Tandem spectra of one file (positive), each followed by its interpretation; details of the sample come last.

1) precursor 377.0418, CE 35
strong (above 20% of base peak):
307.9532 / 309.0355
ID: Likely inorganic or metal-containing ion. This scan alone may not settle the call. Estimated probability 0.78. tR 53.6 min.

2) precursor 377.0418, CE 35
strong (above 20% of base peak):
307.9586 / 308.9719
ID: Likely inorganic or metal-containing ion. This scan alone may not settle the call. Estimated probability 0.78. tR 53.7 min.

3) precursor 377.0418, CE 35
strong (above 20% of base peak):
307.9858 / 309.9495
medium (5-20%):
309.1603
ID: Likely inorganic or metal-containing ion. This scan alone may not settle the call. Estimated probability 0.78. tR 53.7 min.

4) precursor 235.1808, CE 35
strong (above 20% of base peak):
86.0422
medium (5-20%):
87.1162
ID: Tentative composition C14H23N2O+. Some main peaks are unassigned, so the spectrum may be mixed. tR 53.7 min.

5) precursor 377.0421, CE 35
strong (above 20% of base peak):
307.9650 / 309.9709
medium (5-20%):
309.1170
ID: Likely inorganic or metal-containing ion. This scan alone may not settle the call. Estimated probability 0.78. tR 53.7 min.

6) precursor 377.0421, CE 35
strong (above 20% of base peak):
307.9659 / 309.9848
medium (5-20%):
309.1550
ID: Likely inorganic or metal-containing ion. This scan alone may not settle the call. Estimated probability 0.78. tR 53.7 min.

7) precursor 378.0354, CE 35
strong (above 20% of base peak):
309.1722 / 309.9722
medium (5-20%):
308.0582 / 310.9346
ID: Likely inorganic or metal-containing ion. Estimated probability 0.80. tR 53.8 min.

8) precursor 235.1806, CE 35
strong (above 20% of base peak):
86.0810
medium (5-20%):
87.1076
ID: Tentative composition C14H23N2O+. Some main peaks are unassigned, so the spectrum may be mixed. tR 53.8 min.

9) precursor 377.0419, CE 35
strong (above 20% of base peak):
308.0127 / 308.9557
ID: Likely inorganic or metal-containing ion. This scan alone may not settle the call. Estimated probability 0.78. tR 53.8 min.

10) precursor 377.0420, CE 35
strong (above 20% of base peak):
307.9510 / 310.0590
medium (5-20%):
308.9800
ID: Likely inorganic or metal-containing ion. This scan alone may not settle the call. Estimated probability 0.78. tR 53.8 min.

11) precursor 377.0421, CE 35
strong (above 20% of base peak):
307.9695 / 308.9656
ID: Likely inorganic or metal-containing ion. This scan alone may not settle the call. Estimated probability 0.78. tR 53.9 min.

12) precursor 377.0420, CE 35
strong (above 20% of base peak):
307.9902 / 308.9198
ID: Likely inorganic or metal-containing ion. Estimated probability 0.80. tR 53.9 min.

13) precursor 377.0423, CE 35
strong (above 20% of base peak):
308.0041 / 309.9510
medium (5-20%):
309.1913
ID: Likely inorganic or metal-containing ion. This scan alone may not settle the call. Estimated probability 0.78. tR 53.9 min.

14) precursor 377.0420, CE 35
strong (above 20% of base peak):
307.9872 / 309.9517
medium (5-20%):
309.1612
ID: Likely inorganic or metal-containing ion. This scan alone may not settle the call. Estimated probability 0.78. tR 54.0 min.

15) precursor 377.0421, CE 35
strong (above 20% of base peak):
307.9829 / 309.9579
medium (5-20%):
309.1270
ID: Likely inorganic or metal-containing ion. Estimated probability 0.80. tR 54.0 min.

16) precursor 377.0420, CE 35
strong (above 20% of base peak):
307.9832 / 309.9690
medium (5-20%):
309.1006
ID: Likely inorganic or metal-containing ion. This scan alone may not settle the call. Estimated probability 0.78. tR 54.0 min.

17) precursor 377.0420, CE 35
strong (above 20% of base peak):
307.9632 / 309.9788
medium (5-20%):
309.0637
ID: Likely inorganic or metal-containing ion. This scan alone may not settle the call. Estimated probability 0.78. tR 54.1 min.

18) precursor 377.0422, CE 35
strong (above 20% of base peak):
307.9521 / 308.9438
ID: Likely inorganic or metal-containing ion. This scan alone may not settle the call. Estimated probability 0.78. tR 54.1 min.

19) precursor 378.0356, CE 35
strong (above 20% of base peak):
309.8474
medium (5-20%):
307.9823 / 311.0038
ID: Likely inorganic or metal-containing ion. This scan alone may not settle the call. Estimated probability 0.78. tR 54.1 min.

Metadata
Listed for the study as a whole: Jatropha curcas, blank sample
Mass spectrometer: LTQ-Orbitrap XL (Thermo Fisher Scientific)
Sample metadata: dev stage: stage 4; organism: Jatropha curcas; tissue: fruit; isolate: KDRI2022_SE15_JC0004
Study: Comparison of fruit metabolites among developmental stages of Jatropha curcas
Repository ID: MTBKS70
